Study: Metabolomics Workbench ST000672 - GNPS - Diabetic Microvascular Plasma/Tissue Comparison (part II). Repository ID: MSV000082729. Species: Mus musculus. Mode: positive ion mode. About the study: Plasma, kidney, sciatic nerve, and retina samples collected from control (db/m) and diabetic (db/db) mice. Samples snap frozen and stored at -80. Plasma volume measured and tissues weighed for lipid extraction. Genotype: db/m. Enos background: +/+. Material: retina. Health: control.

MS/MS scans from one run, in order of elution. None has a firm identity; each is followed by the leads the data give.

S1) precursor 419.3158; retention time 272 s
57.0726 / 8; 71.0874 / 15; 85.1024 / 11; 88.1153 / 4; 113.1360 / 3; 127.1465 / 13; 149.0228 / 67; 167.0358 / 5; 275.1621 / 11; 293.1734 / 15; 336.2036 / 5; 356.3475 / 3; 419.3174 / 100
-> Tentative composition C26H43O4+. This scan alone may not settle the call. (p = 0.69).
Candidates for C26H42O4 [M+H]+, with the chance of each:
  Diisononyl phthalate, CC(C)CCCCCCOC(=O)c1ccccc1C(=O)OCCCCCCC(C)C: 0.09
  bis(4,6-dimethylheptyl) benzene-1,2-dicarboxylate, CC(C)CC(C)CCCOC(=O)c1ccccc1C(=O)OCCCC(C)CC(C)C: 0.03
  other: 0.88

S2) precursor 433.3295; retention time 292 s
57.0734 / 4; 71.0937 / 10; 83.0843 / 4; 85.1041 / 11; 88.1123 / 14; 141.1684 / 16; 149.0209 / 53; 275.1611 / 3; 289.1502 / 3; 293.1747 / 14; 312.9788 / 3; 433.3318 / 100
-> Ion formula C27H45O4+; adduct and structure open.

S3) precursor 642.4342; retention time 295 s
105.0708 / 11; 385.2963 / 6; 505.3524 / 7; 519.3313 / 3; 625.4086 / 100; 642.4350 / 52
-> Neutral losses: NH3 to 625.4086. Tentative composition C38H60NO7+. (p = 0.51).
Candidates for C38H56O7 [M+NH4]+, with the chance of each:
  CCCCCCCCCCCCCCCC(=O)OCC(O)C1OC(c2ccc(C)cc2)OC2COC(c3ccc(C)cc3)OC21 (in silico): 0.10
  other: 0.90

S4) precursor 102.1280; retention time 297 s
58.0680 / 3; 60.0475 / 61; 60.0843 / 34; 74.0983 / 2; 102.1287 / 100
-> Tentative composition C6H16N+.

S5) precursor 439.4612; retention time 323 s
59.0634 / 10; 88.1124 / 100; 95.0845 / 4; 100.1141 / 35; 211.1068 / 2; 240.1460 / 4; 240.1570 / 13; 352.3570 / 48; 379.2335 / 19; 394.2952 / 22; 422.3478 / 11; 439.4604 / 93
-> Ion formula C28H59N2O+; adduct and structure open. This scan alone may not settle the call. (p = 0.92)

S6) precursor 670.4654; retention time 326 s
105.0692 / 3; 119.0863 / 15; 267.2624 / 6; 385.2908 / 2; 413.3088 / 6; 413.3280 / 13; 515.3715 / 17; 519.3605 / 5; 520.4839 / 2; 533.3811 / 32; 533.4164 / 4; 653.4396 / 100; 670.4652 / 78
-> Neutral losses: NH3 to 653.4396. Likely formula C40H60O7 ([M+NH4]+, ion C40H64NO7+). (p = 0.78).
Candidates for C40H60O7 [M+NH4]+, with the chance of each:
  CCCCCCCCCCCCCCCCCC(=O)OCC(O)C1OC(c2ccc(C)cc2)OC2COC(c3ccc(C)cc3)OC21: 0.30
  CCCCCCCCCCCCCCCCCC(=O)OCC(O)C1OC(c2ccc(C)c(C)c2)OC2COC(c3ccccc3)OC21 (in silico): 0.03
  CCCCCCCCCCCCCCCC(=O)OCC(O)C1OC(c2ccc(CC)cc2)OC2COC(c3ccc(CC)cc3)OC21 (in silico): 0.03
  other: 0.64

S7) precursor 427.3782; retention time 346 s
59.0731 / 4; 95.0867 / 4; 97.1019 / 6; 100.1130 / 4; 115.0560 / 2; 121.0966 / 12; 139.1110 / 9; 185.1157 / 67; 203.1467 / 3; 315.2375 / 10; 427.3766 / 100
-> Likely formula C26H50O4 ([M+H]+, ion C26H51O4+).

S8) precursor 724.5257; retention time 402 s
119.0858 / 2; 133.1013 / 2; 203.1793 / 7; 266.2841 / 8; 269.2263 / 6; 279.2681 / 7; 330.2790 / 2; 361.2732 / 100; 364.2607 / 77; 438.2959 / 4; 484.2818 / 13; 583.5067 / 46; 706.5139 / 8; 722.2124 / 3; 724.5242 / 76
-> Neutral losses: C2H8NO4P to 583.5067. A weak lead: PE O-36:5, C41H74NO7P, [M+H]+. (p = 0.59)

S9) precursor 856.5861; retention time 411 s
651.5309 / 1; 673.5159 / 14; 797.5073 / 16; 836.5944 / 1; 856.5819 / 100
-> Likely formula C48H84NO8P ([M+Na]+, ion C48H84NNaO8P+). Class: Glycerophospholipids. (p = 0.88)

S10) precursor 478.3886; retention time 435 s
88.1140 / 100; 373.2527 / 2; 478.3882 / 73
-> Tentative composition C29H52NO4+. This scan alone may not settle the call. Some main peaks are unassigned, so the spectrum may be mixed.

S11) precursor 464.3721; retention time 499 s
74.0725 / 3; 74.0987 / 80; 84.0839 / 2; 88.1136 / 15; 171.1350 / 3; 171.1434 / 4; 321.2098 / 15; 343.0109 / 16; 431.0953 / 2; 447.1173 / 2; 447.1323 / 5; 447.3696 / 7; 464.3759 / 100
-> Tentative composition C28H50NO4+. This scan alone may not settle the call.

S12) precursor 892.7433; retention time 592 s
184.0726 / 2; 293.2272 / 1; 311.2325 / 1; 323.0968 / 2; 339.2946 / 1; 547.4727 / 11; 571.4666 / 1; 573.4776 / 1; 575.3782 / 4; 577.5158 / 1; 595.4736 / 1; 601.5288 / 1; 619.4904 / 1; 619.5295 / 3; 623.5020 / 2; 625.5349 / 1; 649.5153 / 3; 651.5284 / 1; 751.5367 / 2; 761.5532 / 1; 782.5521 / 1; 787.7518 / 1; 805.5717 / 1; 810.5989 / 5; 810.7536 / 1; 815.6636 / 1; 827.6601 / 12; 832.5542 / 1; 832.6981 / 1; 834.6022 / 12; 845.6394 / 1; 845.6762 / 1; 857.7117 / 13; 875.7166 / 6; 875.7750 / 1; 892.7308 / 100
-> Neutral losses: NH3 to 875.7166. Ion formula C57H98NO6+; adduct and structure open. This scan alone may not settle the call.

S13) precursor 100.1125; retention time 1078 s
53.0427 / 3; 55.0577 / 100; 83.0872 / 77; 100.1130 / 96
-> Neutral losses: NH3 to 83.0872. Ion formula C6H14N+; adduct and structure open.

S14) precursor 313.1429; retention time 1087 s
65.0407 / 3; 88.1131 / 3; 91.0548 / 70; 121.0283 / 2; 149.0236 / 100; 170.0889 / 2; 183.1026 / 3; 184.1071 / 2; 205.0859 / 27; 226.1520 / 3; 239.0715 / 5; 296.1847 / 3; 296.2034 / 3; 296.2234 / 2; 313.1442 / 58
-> [M+H]+ of C19H20O4; probably Benzyl butyl phthalate, CCCCOC(=O)c1ccccc1C(=O)OCc1ccccc1 or a near isomer. Class: Benzene and substituted derivatives. (p = 0.80).
Candidates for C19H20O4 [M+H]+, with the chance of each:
  Benzyl butyl phthalate, CCCCOC(=O)c1ccccc1C(=O)OCc1ccccc1: 0.44
  other: 0.56

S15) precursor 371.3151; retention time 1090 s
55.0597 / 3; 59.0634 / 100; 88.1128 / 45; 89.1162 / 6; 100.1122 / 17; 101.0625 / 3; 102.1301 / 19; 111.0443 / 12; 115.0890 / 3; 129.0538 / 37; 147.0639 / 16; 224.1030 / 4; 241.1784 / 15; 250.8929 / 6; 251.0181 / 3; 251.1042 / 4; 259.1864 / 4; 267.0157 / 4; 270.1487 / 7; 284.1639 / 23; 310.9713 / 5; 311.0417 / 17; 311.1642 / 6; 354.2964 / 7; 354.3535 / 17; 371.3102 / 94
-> Fragments with one fitting formula: 111.0443 C6H7O2+, 100.1122 C6H14N+, 88.1128 C5H14N+.
